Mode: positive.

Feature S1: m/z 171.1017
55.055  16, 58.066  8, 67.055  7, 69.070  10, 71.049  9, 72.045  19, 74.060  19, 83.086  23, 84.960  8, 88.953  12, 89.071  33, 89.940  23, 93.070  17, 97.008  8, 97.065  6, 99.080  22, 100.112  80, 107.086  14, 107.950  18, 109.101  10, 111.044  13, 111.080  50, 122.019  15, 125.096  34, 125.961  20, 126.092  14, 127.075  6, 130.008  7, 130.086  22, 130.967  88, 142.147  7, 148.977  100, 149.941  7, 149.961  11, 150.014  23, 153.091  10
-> The ion is C9H15O3+. A better scan would help confirm this. Much of the strong signal is not assigned to this ion. Retention time: 2.2 min.

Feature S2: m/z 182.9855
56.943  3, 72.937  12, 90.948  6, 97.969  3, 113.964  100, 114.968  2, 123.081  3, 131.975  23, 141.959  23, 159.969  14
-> Likely inorganic or metal-containing ion. Confidence 0.80. Retention time: 2.2 min.

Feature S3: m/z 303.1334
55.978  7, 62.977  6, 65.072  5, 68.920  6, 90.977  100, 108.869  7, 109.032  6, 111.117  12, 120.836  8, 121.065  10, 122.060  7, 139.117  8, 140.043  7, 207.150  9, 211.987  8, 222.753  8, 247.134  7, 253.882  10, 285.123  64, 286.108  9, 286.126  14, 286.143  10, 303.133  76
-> The ion is C16H19N2O4+. A better scan would help confirm this. Retention time: 2.2 min.

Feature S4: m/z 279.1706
50.027  2, 52.969  1, 80.948  3, 81.034  3 <C5H5O+>, 84.081  2 <C5H10N+>, 86.096  3 <C5H12N+>, 90.977  3, 96.044  8 <C5H6NO+>, 99.044  4 <C5H7O2+>, 121.089  2 <C8H11N+•>, 136.076  2 <C8H10NO+>, 149.023  5 <C8H5O3+>, 158.117  2 <C8H16NO2+>, 165.102  3 <C9H13N2O+>, 166.086  14 <C9H12NO2+>, 180.102  3 <C10H14NO2+ (loss of C5H9NO)>, 193.876  2, 216.950  3, 217.121  2, 219.065  3, 233.081  2, 233.165  12 <C14H21N2O+ (loss of CH2O2)>, 234.112  2 <C13H16NO3+ (loss of C2H7N)>, 234.168  2, 235.144  4 <C13H19N2O2+ (loss of C2H4O)>, 247.249  2, 251.127  2, 262.107  4, 279.170  100 <C15H23N2O3+ precursor>
-> Ion C15H23N2O3+, likely [M+H]+ of C15H22N2O3; structure open. Confidence 0.72. Retention time: 2.2 min.

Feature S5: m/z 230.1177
81.034  3, 82.878  2, 84.960  4, 86.096  2, 105.070  100 <C8H9+>, 106.073  10, 108.044  4, 126.055  4 <C6H8NO2+>, 156.102  7, 158.097  2, 170.118  8, 174.112  4, 185.144  2, 188.128  4, 192.911  2, 208.955  3, 230.118  65 <C14H16NO2+ precursor>
-> Best ion formula, uncertain: C14H16NO2+. Confidence 0.50. Retention time: 2.2 min.

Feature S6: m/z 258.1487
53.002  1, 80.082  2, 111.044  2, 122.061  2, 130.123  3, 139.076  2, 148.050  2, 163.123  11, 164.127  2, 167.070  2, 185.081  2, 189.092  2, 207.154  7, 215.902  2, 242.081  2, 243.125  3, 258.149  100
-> Small ions: 163.123 C10H15N2+, 139.076 C8H11O2+, 130.123 C7H16NO+, 122.061 C7H8NO+, 111.044 C6H7O2+. Retention time: 2.3 min.

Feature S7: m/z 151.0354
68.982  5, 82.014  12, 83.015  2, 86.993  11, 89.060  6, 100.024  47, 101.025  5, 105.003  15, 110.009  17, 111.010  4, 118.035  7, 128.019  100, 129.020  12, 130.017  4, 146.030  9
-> Probably not a sample metabolite as such: magnesium adduct ion, MgC5H7N2O2+. Confidence 0.79. Retention time: 2.3 min.

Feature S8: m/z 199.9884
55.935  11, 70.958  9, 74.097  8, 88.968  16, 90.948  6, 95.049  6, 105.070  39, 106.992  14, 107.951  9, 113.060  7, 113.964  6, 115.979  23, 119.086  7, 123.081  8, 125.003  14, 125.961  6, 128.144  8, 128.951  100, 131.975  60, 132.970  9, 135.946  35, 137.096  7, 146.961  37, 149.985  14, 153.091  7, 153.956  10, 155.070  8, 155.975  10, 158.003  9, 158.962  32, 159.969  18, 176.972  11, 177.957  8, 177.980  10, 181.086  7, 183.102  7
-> Likely inorganic or metal-containing ion. Confidence 0.80. Retention time: 2.3 min.

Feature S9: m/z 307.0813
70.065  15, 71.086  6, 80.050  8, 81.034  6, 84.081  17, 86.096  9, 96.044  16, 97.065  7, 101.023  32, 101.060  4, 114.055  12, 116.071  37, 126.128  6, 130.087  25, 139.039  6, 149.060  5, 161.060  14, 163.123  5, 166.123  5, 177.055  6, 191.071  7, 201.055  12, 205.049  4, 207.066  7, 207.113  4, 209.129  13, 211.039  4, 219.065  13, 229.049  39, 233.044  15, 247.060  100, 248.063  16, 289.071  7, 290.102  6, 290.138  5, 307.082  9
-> Tentative formulas, best first: C12H17N2NaO4P+ 0.09. Mass differences fit C2H4O2 to 247.060. Small ions: 139.039 C7H7O3+, 130.087 C6H12NO2+, 116.071 C5H10NO2+, 114.055 C5H8NO2+, 101.023 C4H5O3+, 97.065 C6H9O+, 96.044 C5H6NO+, 86.096 C5H12N+, 84.081 C5H10N+, 81.034 C5H5O+, 80.050 C5H6N+, 71.086 C5H11+, 70.065 C4H8N+. Possible markers: 84.081 (lysine or pipecolate immonium), 70.065 (proline immonium). Retention time: 2.3 min.

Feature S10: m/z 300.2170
58.066  2, 81.070  6 <C6H9+>, 86.096  100 <C5H12N+>, 87.100  7, 89.060  2, 112.112  4 <C7H14N+>, 115.039  3, 123.117  22 <C9H15+>, 124.120  2, 283.108  5, 300.217  58 <C16H30NO4+ precursor>
-> Ion C16H30NO4+, likely [M+H]+ of C16H29NO4; structure open. Confidence 0.80. Retention time: 2.3 min.
Structure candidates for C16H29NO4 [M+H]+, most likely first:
CCN1C(C)(C)CC(OC(=O)CCC(=O)OC)CC1(C)C 0.31
CCN1C(C)(C)CC(OC(=O)CCCC(=O)O)CC1(C)C (in silico) 0.10
none of these 0.59

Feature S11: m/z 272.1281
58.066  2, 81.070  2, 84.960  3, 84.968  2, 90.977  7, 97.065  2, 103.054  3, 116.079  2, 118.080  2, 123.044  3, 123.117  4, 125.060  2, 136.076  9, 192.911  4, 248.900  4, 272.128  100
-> Ion C16H18NO3+, likely [M+H]+ of C16H17NO3; structure open. Retention time: 2.3 min.

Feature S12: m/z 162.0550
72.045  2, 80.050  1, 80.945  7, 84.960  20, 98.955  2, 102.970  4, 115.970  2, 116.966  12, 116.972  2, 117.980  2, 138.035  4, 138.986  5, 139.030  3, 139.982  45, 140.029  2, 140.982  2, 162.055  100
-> Probably not a sample metabolite as such: magnesium adduct ion, MgC3H12N3OS+. Confidence 0.56. Retention time: 2.4 min.

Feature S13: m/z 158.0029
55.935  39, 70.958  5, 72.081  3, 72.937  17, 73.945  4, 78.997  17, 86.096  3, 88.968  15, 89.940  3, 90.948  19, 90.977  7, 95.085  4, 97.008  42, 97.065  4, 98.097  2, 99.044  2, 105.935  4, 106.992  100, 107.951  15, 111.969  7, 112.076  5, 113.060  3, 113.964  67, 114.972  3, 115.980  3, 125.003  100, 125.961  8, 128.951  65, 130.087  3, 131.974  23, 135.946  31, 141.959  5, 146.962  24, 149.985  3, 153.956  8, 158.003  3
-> Probably not a sample metabolite as such: iron adduct ion, FeC5H10O2+. A better scan would help confirm this. Confidence 0.95. Retention time: 2.4 min.

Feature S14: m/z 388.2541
87.044  4 <C4H7O2+>, 89.060  100 <C4H9O2+ (*CCOCCO)>, 90.063  4, 133.086  53 <C6H13O3+ (*CCOCCOCCO)>, 134.089  3, 177.112  12 <C8H17O4+ (*CCOCCOCCOCCO)>, 371.228  15 <C16H35O9+ (loss of NH3)>, 372.231  3
-> Likely Octaethylene glycol, OCCOCCOCCOCCOCCOCCOCCOCCO (C16H34O9, [M+NH4]+). Likely class: Organooxygen compounds. Confidence 0.90. Retention time: 2.4 min.
Structure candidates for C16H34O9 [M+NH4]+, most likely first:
Octaethylene glycol, OCCOCCOCCOCCOCCOCCOCCOCCO 0.90
none of these 0.10

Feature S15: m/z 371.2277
70.065  6, 72.974  5, 81.034  9 <C5H5O+>, 86.097  7, 89.060  100 <C4H9O2+ (*CCOCCO)>, 90.977  18, 91.887  8, 91.890  6, 96.044  7, 99.044  16 <C5H7O2+>, 108.071  5, 133.086  46 <C6H13O3+ (*CCOCCOCCO)>, 137.060  9 <C8H9O2+>, 158.851  6, 162.055  9, 165.954  6, 214.108  19, 220.120  8, 265.264  7, 295.025  7, 310.105  8, 320.329  6
-> Likely Octaethylene glycol, OCCOCCOCCOCCOCCOCCOCCOCCO (C16H34O9, [M+H]+). Likely class: Organooxygen compounds. A better scan would help confirm this. Confidence 0.75. Retention time: 2.4 min.
Structure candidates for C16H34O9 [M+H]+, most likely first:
Octaethylene glycol, OCCOCCOCCOCCOCCOCCOCCOCCO 0.75
none of these 0.25

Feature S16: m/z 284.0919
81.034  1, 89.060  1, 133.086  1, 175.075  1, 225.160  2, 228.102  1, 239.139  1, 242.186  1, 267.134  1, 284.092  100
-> Best ion formula, uncertain: C16H14NO4+. This ion alone may not settle the call. Retention time: 2.4 min.

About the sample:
Source: Homo sapiens
MS platform: Q Exactive
Study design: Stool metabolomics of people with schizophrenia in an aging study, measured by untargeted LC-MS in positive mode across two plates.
Clinical group: schizophrenia
Material: stool
Method: positive mode, Q Exactive
Study: Schizophrenia and aging study
